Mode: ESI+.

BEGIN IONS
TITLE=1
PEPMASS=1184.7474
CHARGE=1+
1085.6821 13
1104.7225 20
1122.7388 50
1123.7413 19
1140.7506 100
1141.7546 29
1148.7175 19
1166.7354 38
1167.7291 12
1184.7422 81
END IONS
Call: Neutral losses: H2O to 1166.7354. Observed at 7.1 min.

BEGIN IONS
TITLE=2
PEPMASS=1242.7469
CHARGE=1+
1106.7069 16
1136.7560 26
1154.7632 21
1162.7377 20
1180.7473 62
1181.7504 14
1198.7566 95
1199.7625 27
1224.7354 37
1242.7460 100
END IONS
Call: Neutral losses: H2O to 1224.7354, CO2 to 1198.7566. Observed at 7.1 min.

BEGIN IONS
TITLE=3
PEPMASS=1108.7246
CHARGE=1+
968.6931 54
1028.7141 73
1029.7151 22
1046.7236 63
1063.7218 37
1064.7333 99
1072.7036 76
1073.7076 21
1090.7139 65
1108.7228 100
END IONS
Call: Neutral losses: H2O to 1090.7139, 2 H2O to 1072.7036, CO2 to 1064.7333. Observed at 7.1 min.

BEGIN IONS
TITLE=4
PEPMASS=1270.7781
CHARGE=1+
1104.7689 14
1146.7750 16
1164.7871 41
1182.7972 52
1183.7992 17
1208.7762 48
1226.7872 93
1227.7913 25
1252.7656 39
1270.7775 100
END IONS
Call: Neutral losses: H2O to 1252.7656, CO2 to 1226.7872. Observed at 7.1 min.

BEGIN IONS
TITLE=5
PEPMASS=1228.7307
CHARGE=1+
1104.7297 24 C60H102N3O15+ (C2H4O6 lost)
1122.7404 63 C60H104N3O16+ (C2H2O5 lost)
1140.7507 59 C60H106N3O17+ (C2O4 lost)
1148.7185 19 C61H102N3O17+ (CH4O4 lost)
1166.7300 62 C61H104N3O18+ (CH2O3 lost)
1167.7335 17
1184.7406 100 C61H106N3O19+ (CO2 lost)
1185.7435 27
1210.7202 40 C62H104N3O20+ (H2O lost)
1228.7302 92 precursor
END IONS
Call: [M+H]+ of C62H105N3O21; a weak lead is Niphimycin E, CNC(=N)NCCCC=CCCCC(C)CC(C)C1OC(=O)C(C)C(O)C=CC(C)C(O)CC(O)C(C)C(O)CCC(C)C(OC(=O)CC(=O)O)CC2(O)OC(CC(OC(=O)CC(=O)O)CC(O)CC(O)C(C)C(O)C=CC=CC1C)CC(O)C2O or something close to it. Class: Carboxylic acids and derivatives. Observed at 7.1 min.
Candidates for C62H105N3O21 [M+H]+, with the chance of each: 19-O-malonylniphimycin, CNC(=N)NCCCC=CCCCC(C)CC(C)C1OC(=O)C(C)C(O)C=CC(C)C(O)CC(O)C(C)C(O)CCC(C)C(O)CC2(O)OC(CC(OC(=O)CC(=O)O)CC(O)CC(O)C(C)C(O)C=CC=CC1C)CC(OC(=O)CC(=O)O)C2O: 16% | Niphimycin D, CN=C(N)NCCCC=CCCCC(C)CC(C)C1OC(=O)C(C)C(O)C=CC(C)C(O)CC(O)C(C)C(O)CCC(C)C(O)CC2(O)OC(CC(O)CC(OC(=O)CC(=O)O)CC(O)C(C)C(O)C=CC=CC1C)CC(OC(=O)CC(=O)O)C2O: 9% | Niphimycin E, CNC(=N)NCCCC=CCCCC(C)CC(C)C1OC(=O)C(C)C(O)C=CC(C)C(O)CC(O)C(C)C(O)CCC(C)C(OC(=O)CC(=O)O)CC2(O)OC(CC(OC(=O)CC(=O)O)CC(O)CC(O)C(C)C(O)C=CC=CC1C)CC(O)C2O: 4% | CNC(=N)NCCCC=CCCCC(C)CC(C)C1OC(=O)C(C)C(O)C=CC(C)C(O)CC(O)C(C)C(O)CCC(C)C(O)CC2(O)OC(CC(OC(=O)CC(=O)O)CC(O)CC(O)C(C)C(O)C=CC=CC1C)CC(O)C2OC(=O)CC(=O)O: 3% | something else: 68%

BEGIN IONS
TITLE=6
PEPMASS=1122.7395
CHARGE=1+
968.6927 37 C56H94N3O10+ (C4H10O6 lost)
1028.7142 55 C58H98N3O12+ (C2H6O4 lost)
1042.7228 16
1060.7365 35
1072.7039 56 C59H98N3O14+ (CH6O2 lost)
1078.7502 100 C59H104N3O14+ (CO2 lost)
1079.7532 31
1086.7108 15
1104.7316 23 C60H102N3O15+ (H2O lost)
1122.7401 82 precursor
END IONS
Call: Ion formula probably C60H104N3O16+. This ion alone may not settle the call. Observed at 7.1 min.

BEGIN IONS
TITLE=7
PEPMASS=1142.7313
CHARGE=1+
1038.7201 9 C56H100N3O14+ (C3H4O4 lost)
1062.7191 24 C58H100N3O14+ (CH4O4 lost)
1080.7301 51 C58H102N3O15+ (CH2O3 lost)
1081.7339 11
1098.7400 95 C58H104N3O16+ (CO2 lost)
1099.7443 22
1106.7089 19 C59H100N3O16+ (2 H2O lost)
1124.7191 45 C59H102N3O17+ (H2O lost)
1125.7225 13
1142.7300 100 precursor
END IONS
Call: [M+H]+ of C59H103N3O18; a weak lead is Niphimycin, CNC(=N)NCCCC=CCCCC(C)CC(C)C1OC(=O)C(C)C(O)C=CC(C)C(O)CC(O)C(C)C(O)CCC(C)C(O)CC2(O)OC(CC(OC(=O)CC(=O)O)CC(O)CC(O)C(C)C(O)C=CC=CC1C)CC(O)C2O or something close to it. Observed at 7.1 min.
Candidates for C59H103N3O18 [M+H]+, with the chance of each: Niphimycin, CNC(=N)NCCCC=CCCCC(C)CC(C)C1OC(=O)C(C)C(O)C=CC(C)C(O)CC(O)C(C)C(O)CCC(C)C(O)CC2(O)OC(CC(OC(=O)CC(=O)O)CC(O)CC(O)C(C)C(O)C=CC=CC1C)CC(O)C2O: 25% | Scopafungin, CC(CCCC=CCCCN(C)C(=N)N)CC(C)C1OC(=O)C(C)C(O)C=CC(C)C(O)C(C)C(O)C(C)C(O)CCCC(O)CC2(O)OC(CC(OC(=O)CC(=O)O)CC(O)CC(O)C(C)C(O)C=CC=CC1C)CC(O)C2O: 21% | niphimycin C, CN=C(N)NCCCC=CCCCC(C)CC(C)C1OC(=O)C(C)C(O)C=CC(C)C(O)CC(O)C(C)C(O)CCC(C)C(O)CC2(O)OC(CC(O)CC(OC(=O)CC(=O)O)CC(O)C(C)C(O)C=CC=CC1C)CC(O)C2O: 11% | something else: 43%

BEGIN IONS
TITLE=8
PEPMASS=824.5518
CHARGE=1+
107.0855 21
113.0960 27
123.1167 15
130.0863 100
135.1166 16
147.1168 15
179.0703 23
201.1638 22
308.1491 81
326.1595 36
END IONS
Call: By mass alone: 147.1168 C11H15+, 135.1166 C10H15+, 130.0863 C6H12NO2+, 123.1167 C9H15+, 113.0960 C7H13O+, 107.0855 C8H11+. Observed at 7.1 min.

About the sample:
Species: Streptomyces sp.
Acquired on: Q Exactive
Extract: methanol
Method: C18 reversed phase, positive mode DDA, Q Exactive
Time: 14 days
Medium: ISP-2 agar
Material: culture extract
Data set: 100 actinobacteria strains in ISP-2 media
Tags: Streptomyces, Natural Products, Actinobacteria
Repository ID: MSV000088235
